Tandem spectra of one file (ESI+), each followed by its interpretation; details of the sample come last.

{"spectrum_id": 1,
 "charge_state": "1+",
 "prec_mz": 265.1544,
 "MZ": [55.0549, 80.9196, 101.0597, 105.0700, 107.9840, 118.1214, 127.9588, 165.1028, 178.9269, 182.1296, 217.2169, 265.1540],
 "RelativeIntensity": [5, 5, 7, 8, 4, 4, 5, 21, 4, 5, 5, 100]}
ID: Ion formula probably C14H21N2O3+. tR 47 s.

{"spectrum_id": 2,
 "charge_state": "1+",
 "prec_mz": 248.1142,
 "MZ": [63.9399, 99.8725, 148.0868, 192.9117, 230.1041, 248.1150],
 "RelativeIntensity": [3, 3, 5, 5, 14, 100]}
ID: Neutral losses: H2O to 230.1041. Ion formula probably C11H14N5O2+. tR 46 s.
Ranked candidates for C11H15N5O3 [M+H-H2O]+: Galidesivir, N=c1[nH]cnc2c(C3NC(CO)C(O)C3O)c[nH]c12, p=27%; none of these, p=73%

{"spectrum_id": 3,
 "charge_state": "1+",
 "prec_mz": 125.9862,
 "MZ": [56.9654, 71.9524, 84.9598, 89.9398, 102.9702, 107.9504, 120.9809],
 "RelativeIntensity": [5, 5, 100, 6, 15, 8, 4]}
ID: Likely inorganic or metal-containing ion. tR 48 s.

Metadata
Sample origin: Rattus
Acquired on: Q Exactive
Preparation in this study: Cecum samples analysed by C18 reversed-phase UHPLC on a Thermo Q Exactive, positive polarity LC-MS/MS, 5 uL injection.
Material: cecum
Method: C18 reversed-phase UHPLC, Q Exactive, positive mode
Study: SEED - Rat Cecum
Keywords: SEED, CMI, rat, cecum
